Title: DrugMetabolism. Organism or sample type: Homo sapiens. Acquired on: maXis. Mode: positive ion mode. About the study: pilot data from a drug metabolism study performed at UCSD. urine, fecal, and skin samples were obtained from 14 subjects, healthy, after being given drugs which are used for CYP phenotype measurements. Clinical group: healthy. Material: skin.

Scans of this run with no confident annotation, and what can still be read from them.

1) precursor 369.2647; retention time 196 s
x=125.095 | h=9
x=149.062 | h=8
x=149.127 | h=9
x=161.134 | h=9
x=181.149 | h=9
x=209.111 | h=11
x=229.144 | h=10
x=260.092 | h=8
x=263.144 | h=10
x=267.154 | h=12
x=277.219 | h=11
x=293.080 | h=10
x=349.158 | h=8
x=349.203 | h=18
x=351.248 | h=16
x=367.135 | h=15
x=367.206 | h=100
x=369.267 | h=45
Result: Tentative composition C21H37O5+. A better scan would help confirm this. Much of the strong signal is not assigned to this ion.

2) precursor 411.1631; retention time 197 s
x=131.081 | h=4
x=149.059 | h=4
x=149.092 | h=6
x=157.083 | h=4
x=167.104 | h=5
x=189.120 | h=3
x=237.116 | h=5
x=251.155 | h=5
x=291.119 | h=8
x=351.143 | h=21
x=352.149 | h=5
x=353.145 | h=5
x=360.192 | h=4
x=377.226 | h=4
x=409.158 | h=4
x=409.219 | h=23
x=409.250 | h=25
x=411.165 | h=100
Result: Tentative composition C18H28NaO9+. A better scan would help confirm this.

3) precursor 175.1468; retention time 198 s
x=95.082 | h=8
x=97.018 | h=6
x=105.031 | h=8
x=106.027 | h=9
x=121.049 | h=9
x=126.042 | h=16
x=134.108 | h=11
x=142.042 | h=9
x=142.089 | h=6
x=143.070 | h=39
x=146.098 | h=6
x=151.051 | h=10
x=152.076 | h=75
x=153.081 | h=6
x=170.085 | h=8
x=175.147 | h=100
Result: Tentative composition C13H19+. Another ion of the same compound would help confirm this. Much of the strong signal is not assigned to this ion.

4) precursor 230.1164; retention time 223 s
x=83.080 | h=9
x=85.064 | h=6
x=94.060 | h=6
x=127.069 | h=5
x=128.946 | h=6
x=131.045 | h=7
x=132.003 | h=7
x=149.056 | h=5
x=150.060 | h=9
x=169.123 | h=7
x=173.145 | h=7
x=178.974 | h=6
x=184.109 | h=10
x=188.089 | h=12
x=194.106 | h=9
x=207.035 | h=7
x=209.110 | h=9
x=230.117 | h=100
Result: Tentative composition C14H16NO2+. A better scan would help confirm this.

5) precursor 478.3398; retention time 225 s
x=125.093 | h=8
x=149.132 | h=8 | label=C11H17+
x=151.111 | h=9 | label=C10H15O+
x=153.088 | h=8
x=155.100 | h=7
x=187.108 | h=9
x=261.106 | h=8
x=267.154 | h=8
x=298.270 | h=17 | label=C18H36NO2+ (C6H12O6 lost)
x=316.285 | h=100 | label=C18H38NO3+ (C6H10O5 lost)
x=317.284 | h=11 | label=C22H37O+ (C2H11NO7 lost)
x=319.156 | h=7
x=356.201 | h=9
x=461.324 | h=9
x=475.274 | h=38
x=476.267 | h=15
x=476.311 | h=25
x=478.339 | h=96 | label=C24H48NO8+ (precursor)
Result: A weak lead: HexCer 18:0;O2, C24H47NO8, [M+H]+. A better scan would help confirm this. Confidence 0.68.

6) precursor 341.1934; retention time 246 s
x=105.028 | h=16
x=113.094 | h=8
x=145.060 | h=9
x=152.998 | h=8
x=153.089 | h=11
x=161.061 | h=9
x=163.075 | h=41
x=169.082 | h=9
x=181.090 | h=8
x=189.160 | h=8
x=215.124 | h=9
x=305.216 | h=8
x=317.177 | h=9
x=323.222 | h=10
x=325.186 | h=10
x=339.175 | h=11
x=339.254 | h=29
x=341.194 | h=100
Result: Neutral losses: HCl to 305.216.

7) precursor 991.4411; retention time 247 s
x=331.209 | h=40 | label=C17H31O6+
x=332.212 | h=21
x=391.226 | h=74 | label=C26H31O3+
x=451.249 | h=84
x=452.249 | h=30
x=511.265 | h=100
x=529.279 | h=19
x=571.290 | h=49
x=622.027 | h=59
x=631.307 | h=46 | label=C34H47O11+
x=632.323 | h=24
x=691.340 | h=26 | label=C29H55O18+
x=751.355 | h=24
x=811.378 | h=42
x=812.385 | h=26
x=871.400 | h=65 | label=C42H63O19+ (C4H8O4 lost)
x=872.400 | h=57
x=931.412 | h=20 | label=C44H67O21+ (C2H4O2 lost)
Result: Tentative composition C46H71O23+. Another ion of the same compound would help confirm this. Confidence 0.70.

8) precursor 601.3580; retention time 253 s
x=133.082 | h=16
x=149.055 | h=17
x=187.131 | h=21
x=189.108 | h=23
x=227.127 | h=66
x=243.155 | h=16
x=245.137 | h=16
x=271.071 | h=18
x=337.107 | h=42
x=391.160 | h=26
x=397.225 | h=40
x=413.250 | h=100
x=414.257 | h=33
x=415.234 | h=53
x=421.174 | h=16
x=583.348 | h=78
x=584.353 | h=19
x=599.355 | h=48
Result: Candidate ion formulas, none certain: C32H49N4O7+ 0.13. Neutral losses: H2O to 583.348.

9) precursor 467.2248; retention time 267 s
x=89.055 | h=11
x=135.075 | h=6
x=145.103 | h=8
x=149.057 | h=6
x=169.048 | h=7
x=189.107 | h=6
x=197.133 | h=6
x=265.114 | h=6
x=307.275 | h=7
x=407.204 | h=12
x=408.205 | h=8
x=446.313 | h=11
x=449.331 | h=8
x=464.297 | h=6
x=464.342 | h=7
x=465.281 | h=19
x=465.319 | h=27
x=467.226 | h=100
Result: Neutral losses: C2H4O2 to 407.204.

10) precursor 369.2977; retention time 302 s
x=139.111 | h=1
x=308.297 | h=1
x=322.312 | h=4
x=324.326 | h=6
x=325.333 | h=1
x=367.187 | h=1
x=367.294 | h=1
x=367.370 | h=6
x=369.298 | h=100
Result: Tentative composition C22H41O4+. A better scan would help confirm this.

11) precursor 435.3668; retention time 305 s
x=85.096 | h=21
x=89.055 | h=72
x=99.112 | h=17
x=113.129 | h=11
x=127.146 | h=21 | label=C9H19+
x=130.080 | h=7
x=133.084 | h=72
x=141.160 | h=8
x=151.093 | h=8
x=177.111 | h=25
x=180.991 | h=9
x=195.122 | h=24 | label=C8H19O5+
x=237.045 | h=7
x=239.148 | h=100 | label=C10H23O6+ (C14H28 lost)
x=419.332 | h=8 | label=C23H47O6+ (CH4 lost)
x=433.265 | h=16
x=433.291 | h=18
x=435.367 | h=86 | label=C24H51O6+ (precursor)
Result: C24H51O6+; most likely C24H50O6 as [M+H]+. No structure assigned. A better scan would help confirm this. Confidence 0.86.
Chance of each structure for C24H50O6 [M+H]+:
- 0.40 CCCCCCCCCCCCCCOCCOCCOCCOCCOCCO
- 0.03 CCCCCCCCOCCOCCOCCOCCOCCOCCCCCC
- 0.03 CCCCCCCCCCOCCOCCOCCOCCOCCOCCCC
- 0.54 something else

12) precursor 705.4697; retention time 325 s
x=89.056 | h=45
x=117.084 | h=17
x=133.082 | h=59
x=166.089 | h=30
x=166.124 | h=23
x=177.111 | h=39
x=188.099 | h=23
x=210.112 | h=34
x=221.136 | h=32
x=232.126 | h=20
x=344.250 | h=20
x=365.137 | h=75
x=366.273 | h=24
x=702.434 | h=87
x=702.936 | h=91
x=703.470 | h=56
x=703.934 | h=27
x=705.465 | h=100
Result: No annotation.

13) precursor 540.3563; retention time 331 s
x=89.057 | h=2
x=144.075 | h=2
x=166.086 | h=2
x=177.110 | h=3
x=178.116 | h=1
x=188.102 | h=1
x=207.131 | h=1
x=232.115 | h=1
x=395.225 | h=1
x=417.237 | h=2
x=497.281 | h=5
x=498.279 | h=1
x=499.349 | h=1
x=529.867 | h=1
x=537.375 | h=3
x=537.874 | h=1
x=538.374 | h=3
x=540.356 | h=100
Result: Small ions: 144.075 C5H10N3O2+.

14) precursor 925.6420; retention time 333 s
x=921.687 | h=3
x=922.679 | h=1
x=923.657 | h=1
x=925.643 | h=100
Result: Tentative composition C46H94NaO16+. Another ion of the same compound would help confirm this.

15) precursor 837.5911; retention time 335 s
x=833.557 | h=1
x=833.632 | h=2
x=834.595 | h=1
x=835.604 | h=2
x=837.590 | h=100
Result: Tentative composition C42H86NaO14+. Another ion of the same compound would help confirm this.

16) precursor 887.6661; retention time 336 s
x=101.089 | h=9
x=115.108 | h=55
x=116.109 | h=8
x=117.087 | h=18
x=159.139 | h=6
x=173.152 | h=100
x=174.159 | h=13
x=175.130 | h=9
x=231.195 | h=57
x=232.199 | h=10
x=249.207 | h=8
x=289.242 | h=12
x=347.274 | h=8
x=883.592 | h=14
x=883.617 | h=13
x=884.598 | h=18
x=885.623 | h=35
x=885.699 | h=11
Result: Tentative composition C46H95O15+.

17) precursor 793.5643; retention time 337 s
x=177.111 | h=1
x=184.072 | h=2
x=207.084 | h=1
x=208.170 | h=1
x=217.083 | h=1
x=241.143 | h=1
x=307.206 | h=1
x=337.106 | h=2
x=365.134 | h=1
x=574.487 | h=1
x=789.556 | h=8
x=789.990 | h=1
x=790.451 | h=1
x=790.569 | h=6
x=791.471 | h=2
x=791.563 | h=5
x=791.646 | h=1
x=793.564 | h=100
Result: Tentative composition C44H83NaO8P+. Another ion of the same compound would help confirm this.

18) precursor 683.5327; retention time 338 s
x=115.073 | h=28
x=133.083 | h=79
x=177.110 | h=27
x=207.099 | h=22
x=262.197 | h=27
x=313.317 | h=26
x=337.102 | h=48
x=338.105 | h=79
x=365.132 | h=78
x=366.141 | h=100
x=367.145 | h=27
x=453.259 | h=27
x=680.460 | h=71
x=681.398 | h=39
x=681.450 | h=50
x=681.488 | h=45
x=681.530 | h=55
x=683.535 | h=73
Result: Tentative composition C36H75O11+. A better scan would help confirm this. Much of the strong signal is not assigned to this ion.

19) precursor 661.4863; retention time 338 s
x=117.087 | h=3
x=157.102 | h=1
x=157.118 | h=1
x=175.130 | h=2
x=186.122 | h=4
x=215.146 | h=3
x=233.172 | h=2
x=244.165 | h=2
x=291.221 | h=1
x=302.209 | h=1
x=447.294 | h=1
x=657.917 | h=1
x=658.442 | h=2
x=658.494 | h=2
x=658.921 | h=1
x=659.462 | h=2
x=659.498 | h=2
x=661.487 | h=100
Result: Composition C34H70NaO10+; not identified further. Another ion of the same compound would help confirm this.

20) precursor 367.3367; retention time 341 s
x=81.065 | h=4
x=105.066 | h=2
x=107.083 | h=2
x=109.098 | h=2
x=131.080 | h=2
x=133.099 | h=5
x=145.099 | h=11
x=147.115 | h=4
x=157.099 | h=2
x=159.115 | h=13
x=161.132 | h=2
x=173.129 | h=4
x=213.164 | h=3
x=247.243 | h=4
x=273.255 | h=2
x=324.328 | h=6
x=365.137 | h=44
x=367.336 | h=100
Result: Tentative composition C27H43+.

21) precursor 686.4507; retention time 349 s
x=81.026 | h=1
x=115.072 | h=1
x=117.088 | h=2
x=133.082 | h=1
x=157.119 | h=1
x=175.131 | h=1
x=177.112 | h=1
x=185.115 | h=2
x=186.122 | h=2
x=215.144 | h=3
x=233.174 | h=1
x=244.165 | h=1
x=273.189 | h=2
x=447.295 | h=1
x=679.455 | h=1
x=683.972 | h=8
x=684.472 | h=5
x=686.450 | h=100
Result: No annotation.

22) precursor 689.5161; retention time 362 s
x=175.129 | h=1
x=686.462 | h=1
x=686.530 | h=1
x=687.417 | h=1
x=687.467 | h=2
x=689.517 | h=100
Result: Tentative composition C36H74NaO10+. Another ion of the same compound would help confirm this.

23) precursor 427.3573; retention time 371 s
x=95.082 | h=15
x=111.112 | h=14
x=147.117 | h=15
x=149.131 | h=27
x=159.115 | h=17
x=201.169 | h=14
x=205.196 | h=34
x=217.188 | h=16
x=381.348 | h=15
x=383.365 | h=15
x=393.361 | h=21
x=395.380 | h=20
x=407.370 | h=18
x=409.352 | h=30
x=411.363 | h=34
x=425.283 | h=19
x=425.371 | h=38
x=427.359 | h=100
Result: Tentative composition C29H47O2+.

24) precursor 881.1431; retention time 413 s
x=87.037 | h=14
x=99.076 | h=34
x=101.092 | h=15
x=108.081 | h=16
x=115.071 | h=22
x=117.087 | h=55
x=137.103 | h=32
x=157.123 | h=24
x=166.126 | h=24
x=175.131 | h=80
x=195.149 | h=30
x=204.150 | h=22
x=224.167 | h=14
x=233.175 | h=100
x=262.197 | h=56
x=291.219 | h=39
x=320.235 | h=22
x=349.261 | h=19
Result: Small ions: 157.123 C9H17O2+, 108.081 C7H10N+.

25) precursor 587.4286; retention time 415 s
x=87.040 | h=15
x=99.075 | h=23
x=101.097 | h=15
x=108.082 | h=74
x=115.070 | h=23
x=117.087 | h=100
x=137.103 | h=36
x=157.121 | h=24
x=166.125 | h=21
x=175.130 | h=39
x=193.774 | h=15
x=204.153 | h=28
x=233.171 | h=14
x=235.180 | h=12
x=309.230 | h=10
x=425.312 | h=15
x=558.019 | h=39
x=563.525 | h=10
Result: Small ions: 108.082 C7H10N+.

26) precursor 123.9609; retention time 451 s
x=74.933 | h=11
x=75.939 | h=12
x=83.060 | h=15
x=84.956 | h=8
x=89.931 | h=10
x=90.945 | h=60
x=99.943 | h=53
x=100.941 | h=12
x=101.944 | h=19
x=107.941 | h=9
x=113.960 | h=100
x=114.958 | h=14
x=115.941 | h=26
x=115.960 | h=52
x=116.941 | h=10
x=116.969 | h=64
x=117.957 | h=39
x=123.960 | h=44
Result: Likely inorganic or metal-containing ion. Confidence 0.80.
